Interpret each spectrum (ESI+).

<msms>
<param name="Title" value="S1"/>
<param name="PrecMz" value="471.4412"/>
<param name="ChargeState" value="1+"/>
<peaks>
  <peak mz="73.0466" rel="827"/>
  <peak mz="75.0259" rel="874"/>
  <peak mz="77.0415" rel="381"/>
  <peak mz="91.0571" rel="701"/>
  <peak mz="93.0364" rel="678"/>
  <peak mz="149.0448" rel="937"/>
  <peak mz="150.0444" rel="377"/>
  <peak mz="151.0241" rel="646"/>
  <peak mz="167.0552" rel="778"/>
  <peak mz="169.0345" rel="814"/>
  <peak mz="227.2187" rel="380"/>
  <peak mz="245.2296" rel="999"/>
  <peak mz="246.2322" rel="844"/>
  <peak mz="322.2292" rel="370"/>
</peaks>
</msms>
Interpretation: Unknown. RT = 2.2 min CE 35.

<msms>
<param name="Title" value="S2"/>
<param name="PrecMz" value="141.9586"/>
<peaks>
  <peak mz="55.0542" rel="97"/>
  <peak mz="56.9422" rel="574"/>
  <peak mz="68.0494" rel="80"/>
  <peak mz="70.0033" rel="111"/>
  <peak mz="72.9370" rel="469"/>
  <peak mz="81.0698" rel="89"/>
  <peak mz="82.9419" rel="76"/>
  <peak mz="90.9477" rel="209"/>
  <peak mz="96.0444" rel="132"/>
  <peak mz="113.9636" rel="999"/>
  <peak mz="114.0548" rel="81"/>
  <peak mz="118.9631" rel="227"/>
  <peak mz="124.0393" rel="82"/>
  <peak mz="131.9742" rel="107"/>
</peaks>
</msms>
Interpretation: Reads as iron adduct ion (FeC3H4NO2+). (p = 0.97). RT = 2.2 min CE 35.

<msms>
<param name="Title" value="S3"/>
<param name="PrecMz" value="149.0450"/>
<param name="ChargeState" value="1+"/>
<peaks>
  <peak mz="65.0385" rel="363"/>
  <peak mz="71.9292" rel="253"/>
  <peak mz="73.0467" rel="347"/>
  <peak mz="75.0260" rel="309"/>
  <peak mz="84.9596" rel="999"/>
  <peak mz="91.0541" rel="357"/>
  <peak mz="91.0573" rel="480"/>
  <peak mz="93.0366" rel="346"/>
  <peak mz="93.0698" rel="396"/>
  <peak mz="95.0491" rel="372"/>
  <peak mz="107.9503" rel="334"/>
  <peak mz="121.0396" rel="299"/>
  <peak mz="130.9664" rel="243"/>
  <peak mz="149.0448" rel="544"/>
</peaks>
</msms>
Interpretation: Ion formula probably C5H9O5+. The call may need more than this one scan. Some main peaks are unassigned, so the spectrum may be mixed. RT = 2.2 min CE 35.

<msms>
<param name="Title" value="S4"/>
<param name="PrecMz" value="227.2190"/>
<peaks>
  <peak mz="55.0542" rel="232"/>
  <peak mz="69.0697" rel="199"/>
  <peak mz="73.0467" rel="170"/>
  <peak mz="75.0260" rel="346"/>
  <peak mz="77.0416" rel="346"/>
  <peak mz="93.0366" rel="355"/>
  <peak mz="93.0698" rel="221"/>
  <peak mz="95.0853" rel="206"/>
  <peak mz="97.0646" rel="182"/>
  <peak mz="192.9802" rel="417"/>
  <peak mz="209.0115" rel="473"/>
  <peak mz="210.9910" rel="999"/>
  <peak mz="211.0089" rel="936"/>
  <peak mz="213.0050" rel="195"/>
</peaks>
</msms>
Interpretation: No annotation. The spectrum may be mixed. RT = 2.2 min CE 35.

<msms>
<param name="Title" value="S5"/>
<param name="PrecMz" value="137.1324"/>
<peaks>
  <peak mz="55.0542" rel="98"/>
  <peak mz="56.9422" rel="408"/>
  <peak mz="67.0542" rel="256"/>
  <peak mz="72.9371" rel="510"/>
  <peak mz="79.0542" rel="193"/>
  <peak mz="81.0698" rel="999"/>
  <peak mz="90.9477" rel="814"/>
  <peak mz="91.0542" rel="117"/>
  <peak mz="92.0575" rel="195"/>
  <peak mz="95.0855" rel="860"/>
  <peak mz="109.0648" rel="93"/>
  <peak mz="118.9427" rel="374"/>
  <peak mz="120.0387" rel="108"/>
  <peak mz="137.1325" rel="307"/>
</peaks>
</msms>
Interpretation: Composition C10H17+; not identified further. The spectrum may be mixed. RT = 2.2 min CE 35.

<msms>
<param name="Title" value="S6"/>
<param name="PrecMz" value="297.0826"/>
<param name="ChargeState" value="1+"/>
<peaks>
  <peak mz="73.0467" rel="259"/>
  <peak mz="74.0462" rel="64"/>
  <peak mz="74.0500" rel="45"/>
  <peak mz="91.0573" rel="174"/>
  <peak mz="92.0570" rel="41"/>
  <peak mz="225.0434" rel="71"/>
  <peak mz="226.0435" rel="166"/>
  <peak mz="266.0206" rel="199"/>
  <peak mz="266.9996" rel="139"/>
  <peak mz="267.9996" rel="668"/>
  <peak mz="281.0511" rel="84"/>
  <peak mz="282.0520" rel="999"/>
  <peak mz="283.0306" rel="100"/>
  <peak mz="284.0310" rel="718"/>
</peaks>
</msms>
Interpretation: Likely metal adduct ion. (p = 0.81). RT = 2.2 min CE 35.

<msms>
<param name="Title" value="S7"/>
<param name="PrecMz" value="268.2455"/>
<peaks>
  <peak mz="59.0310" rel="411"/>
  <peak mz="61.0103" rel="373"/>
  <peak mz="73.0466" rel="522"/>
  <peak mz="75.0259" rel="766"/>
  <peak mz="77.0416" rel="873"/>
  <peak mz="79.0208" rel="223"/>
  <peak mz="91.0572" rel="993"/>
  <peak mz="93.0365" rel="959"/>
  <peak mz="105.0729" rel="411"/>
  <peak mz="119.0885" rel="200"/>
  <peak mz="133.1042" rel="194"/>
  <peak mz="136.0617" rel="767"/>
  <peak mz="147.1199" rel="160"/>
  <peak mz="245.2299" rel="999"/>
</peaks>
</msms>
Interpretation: No annotation. RT = 2.2 min CE 35.

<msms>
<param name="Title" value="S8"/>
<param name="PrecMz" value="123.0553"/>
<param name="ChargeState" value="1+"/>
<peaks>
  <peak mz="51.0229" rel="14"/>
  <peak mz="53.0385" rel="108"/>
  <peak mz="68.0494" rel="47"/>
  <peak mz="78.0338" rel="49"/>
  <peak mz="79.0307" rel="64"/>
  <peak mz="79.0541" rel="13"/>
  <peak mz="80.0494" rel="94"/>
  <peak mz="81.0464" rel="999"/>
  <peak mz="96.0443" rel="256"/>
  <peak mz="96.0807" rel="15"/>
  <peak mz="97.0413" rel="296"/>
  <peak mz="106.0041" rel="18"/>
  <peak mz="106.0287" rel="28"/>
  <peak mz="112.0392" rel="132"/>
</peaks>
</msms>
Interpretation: Composition C6H7N2O+; not identified further. Some main peaks are unassigned, so the spectrum may be mixed. RT = 2.2 min CE 35.

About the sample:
Organism or sample type: Homo sapiens
Mass spectrometer: Thermo Orbitrap Fusion Lumos Tribrid
Study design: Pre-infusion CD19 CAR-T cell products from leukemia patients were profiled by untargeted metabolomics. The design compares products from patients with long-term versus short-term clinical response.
Sample: material: pre-infusion CD19 CAR-T cells; clinical group: leukemia; method: reversed-phase positive mode; sample source: CAR-T cells; outcome: Short term responders
Study: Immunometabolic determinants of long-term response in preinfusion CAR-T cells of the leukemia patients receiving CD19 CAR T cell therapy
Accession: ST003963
